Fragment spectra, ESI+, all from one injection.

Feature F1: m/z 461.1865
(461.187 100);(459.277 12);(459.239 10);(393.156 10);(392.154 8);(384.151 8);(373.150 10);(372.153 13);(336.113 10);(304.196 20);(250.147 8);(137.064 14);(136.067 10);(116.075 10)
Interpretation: No confident match or formula. Elutes at 269 s.

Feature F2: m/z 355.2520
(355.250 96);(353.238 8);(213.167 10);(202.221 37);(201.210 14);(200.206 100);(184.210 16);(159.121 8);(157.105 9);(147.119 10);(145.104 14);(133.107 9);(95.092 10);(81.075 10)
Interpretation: Best ion formula, uncertain: C20H35O5+. Elutes at 291 s.

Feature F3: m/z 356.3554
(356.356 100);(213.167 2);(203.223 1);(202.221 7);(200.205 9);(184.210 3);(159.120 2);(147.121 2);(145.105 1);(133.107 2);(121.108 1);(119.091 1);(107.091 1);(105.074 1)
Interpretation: Composition C22H46NO2+; not identified further. This scan alone may not settle the call. Elutes at 289 s.

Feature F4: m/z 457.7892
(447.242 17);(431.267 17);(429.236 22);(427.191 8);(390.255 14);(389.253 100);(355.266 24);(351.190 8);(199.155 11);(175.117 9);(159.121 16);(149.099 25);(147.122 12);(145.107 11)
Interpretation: Unknown. Elutes at 300 s.

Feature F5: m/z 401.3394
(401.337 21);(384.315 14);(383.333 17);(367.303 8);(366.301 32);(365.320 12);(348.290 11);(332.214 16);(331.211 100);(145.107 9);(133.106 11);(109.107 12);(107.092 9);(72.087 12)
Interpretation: Composition C22H45N2O4+; not identified further. This scan alone may not settle the call. Some main peaks are unassigned, so the spectrum may be mixed. Elutes at 284 s.

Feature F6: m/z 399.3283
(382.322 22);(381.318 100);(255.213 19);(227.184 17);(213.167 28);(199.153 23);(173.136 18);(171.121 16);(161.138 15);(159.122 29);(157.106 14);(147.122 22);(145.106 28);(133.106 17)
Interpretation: Composition C27H43O2+; not identified further. This scan alone may not settle the call. Some main peaks are unassigned, so the spectrum may be mixed. Elutes at 295 s.

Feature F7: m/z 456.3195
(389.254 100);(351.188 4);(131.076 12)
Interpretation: Ion C21H46NO9+, likely [M+NH4]+ of C21H42O9; structure open. This scan alone may not settle the call. (p = 0.72). Elutes at 289 s.

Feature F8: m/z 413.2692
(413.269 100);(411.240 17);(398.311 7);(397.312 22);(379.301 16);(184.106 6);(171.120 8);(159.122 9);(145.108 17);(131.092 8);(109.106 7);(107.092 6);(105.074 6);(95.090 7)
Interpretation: Best ion formula, uncertain: C24H38NaO4+. This scan alone may not settle the call. Elutes at 286 s.

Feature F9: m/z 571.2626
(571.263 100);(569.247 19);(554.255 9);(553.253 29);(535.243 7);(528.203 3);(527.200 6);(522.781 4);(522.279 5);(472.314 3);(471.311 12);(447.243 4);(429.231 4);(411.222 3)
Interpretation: Losses from the precursor: H2O to 553.253, 2 H2O to 535.243. Elutes at 296 s.

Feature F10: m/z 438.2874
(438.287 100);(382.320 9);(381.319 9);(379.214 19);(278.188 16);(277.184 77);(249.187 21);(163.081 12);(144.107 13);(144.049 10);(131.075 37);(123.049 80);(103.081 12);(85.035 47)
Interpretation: Best ion formula, uncertain: C24H40NO6+. This scan alone may not settle the call. Some main peaks are unassigned, so the spectrum may be mixed. Elutes at 288 s.

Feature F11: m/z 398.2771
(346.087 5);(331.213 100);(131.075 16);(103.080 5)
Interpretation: Ion C18H40NO8+, likely [M+NH4]+ of C18H36O8; structure open. Another ion of the same compound would help confirm this. (p = 0.76). Elutes at 268 s.
Fragment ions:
  331.213 C17H31O6+ (CH9NO2 lost)

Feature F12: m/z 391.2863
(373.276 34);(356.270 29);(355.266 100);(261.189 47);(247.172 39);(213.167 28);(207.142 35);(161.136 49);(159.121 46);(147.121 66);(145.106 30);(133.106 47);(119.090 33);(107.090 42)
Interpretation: Composition C24H39O4+; not identified further. This scan alone may not settle the call. Some main peaks are unassigned, so the spectrum may be mixed. Elutes at 293 s.

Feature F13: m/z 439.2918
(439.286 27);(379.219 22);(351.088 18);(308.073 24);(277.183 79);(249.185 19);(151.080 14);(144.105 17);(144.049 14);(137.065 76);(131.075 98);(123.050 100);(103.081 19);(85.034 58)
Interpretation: Best ion formula, uncertain: C21H43O9+. Another ion of the same compound would help confirm this. Some main peaks are unassigned, so the spectrum may be mixed. Elutes at 289 s.

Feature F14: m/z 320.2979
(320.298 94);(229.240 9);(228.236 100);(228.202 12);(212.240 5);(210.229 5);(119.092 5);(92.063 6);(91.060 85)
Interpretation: Best ion formula, uncertain: C21H38NO+. This scan alone may not settle the call. Some main peaks are unassigned, so the spectrum may be mixed. Elutes at 295 s.

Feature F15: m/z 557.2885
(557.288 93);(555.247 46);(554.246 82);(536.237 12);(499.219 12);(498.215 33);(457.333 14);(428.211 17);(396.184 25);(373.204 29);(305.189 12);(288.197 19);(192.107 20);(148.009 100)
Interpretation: Best ion formula, uncertain: C25H46N2NaO8S+. Another ion of the same compound would help confirm this. (p = 0.67). Elutes at 278 s.
Fragment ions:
  192.107 C8H18NO2S+
  396.184 C18H31NNaO5S+
  457.333 C24H45N2O6+ (CHNaO2S lost)
  498.215 C22H37NNaO8S+ (C3H9N lost)
  557.288 C25H46N2NaO8S+ precursor

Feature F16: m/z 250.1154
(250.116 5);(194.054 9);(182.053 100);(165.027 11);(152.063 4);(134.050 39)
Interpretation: Best ion formula, uncertain: C11H16N5S+. This scan alone may not settle the call. Some main peaks are unassigned, so the spectrum may be mixed. Elutes at 282 s.

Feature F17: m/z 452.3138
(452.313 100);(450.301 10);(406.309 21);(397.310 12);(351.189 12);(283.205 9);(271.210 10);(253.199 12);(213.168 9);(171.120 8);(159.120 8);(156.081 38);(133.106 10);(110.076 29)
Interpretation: Best ion formula, uncertain: C24H42N3O5+. Elutes at 274 s.

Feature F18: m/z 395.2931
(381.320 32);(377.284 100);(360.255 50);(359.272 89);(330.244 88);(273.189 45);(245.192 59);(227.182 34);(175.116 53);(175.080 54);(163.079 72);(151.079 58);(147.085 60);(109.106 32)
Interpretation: Composition C22H39N2O4+; not identified further. This scan alone may not settle the call. Some main peaks are unassigned, so the spectrum may be mixed. Elutes at 295 s.

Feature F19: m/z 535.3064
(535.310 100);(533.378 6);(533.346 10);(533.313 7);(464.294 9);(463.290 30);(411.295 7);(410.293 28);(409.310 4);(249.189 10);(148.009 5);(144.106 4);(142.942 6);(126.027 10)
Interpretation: Ion C25H47N2O8S+, likely [M+H]+ of C25H46N2O8S; structure open. This scan alone may not settle the call. (p = 0.76). Elutes at 279 s.
Fragment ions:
  249.189 C13H29O2S+
  463.290 C22H43N2O6S+ (C3H4O2 lost)
  535.310 C25H47N2O8S+ precursor
Candidates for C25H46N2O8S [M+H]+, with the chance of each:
  C[N+](C)(C)CC(CC(=O)[O-])OC(=O)CCCCCCCC=CCCCCCC(=O)NCCS(=O)(=O)O (in silico) 16%
  something else 84%

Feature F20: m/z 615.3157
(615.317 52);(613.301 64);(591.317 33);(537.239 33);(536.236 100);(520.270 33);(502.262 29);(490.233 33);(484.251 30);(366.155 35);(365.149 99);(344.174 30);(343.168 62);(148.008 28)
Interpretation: Best ion formula, uncertain: C33H44N4NaO6+. (p = 0.69). Elutes at 263 s.

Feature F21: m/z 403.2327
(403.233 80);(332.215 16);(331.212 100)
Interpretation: Ion C18H36NaO8+, likely [M+Na]+ of C18H36O8; structure open. (p = 0.85). Elutes at 266 s.
Candidates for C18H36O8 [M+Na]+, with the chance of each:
  CC(O)COC(C)COC(C)COC(C)COC(C)COCCC(=O)O 30%
  CCC(C)COCCOCCOCCOCCOCCOCCC(=O)O 12%
  CC(O)COC(C)COC(C)COC(C)COC(C)COC(C)C(=O)O (in silico) 3%
  something else 55%

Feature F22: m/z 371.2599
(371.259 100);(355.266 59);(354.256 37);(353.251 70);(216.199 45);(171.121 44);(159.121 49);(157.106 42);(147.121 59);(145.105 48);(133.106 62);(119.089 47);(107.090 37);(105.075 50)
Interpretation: Composition C24H35O3+; not identified further. Some main peaks are unassigned, so the spectrum may be mixed. Elutes at 283 s.

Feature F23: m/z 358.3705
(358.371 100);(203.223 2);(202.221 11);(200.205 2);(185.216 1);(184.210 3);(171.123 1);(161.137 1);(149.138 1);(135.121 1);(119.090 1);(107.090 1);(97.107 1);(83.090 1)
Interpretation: Composition C22H48NO2+; not identified further. This scan alone may not settle the call. Elutes at 284 s.

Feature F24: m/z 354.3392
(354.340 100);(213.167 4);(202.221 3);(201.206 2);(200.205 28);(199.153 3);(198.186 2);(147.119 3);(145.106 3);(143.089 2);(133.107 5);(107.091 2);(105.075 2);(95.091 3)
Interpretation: Best ion formula, uncertain: C22H44NO2+. Elutes at 293 s.

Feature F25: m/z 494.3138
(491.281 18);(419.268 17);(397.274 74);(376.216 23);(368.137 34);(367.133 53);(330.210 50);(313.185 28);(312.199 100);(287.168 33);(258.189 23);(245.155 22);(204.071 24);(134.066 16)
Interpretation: Best ion formula, uncertain: C27H44NO7+. This spectrum alone may not be enough to confirm it. Elutes at 284 s.

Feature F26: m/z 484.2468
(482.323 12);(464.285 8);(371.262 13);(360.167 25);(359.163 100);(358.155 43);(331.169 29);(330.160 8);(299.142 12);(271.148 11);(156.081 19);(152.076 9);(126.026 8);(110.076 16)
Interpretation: Composition C26H34N3O6+; not identified further. Likely class: Tetrapyrroles and derivatives. This scan alone may not settle the call. (p = 0.95). Elutes at 278 s.
Fragment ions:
  156.081 C11H10N+
  271.148 C21H19+
  299.142 C17H19N2O3+
  359.163 C19H23N2O5+

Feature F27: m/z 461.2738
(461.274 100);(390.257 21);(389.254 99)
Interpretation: Ion C21H42NaO9+, likely [M+Na]+ of C21H42O9; structure open. (p = 0.78). Elutes at 286 s.
Candidates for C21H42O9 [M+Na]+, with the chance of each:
  CC(O)COC(C)COC(C)COC(C)COC(C)COC(C)COCCC(=O)O 24%
  CC(O)COC(C)COC(C)COC(C)COC(C)COC(C)COC(C)C(=O)O (in silico) 11%
  something else 65%

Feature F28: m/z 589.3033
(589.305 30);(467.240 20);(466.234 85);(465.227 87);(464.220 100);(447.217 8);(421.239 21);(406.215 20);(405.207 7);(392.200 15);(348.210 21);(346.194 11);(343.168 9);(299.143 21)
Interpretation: Ion C33H41N4O6+, likely [M+H]+ of C33H40N4O6; structure open. Likely class: Tetrapyrroles and derivatives. (p = 0.87). Elutes at 290 s.
Fragment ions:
  343.168 C19H23N2O4+
  346.194 C22H24N3O+
  348.210 C22H26N3O+
  392.200 C23H26N3O3+
  406.215 C24H28N3O3+
  447.217 C28H31O5+
  464.220 C26H30N3O5+
  465.227 C28H33O6+
  466.234 C26H32N3O5+
  589.305 C33H41N4O6+ precursor
Candidates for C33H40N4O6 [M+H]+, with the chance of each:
  CC=C1C(=CC2=NC(=Cc3[nH]c(CC4NC(=O)C(CC)=C4C)c(C)c3CCC(=O)O)C(CCC(=O)O)=C2C)NC(=O)C1C (in silico) 13%
  something else 87%

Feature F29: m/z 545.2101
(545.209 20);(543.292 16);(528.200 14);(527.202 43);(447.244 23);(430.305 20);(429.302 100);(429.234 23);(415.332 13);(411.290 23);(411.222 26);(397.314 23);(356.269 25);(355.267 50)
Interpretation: Losses from the precursor: H2O to 527.202. Elutes at 288 s.

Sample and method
Sample origin: Mus musculus
Acquired on: impact
Extract: 50% methanol
Method: LC-MS C18 positive ESI, maXis Impact
Material: feces
Health: Chagas disease (infected)
Treatment: Trypanosoma cruzi infection (CL+Luc)
Infection phase: post
Time: day 14 post-infection
Latitude and longitude as deposited: 32.84 N, 117.26 W
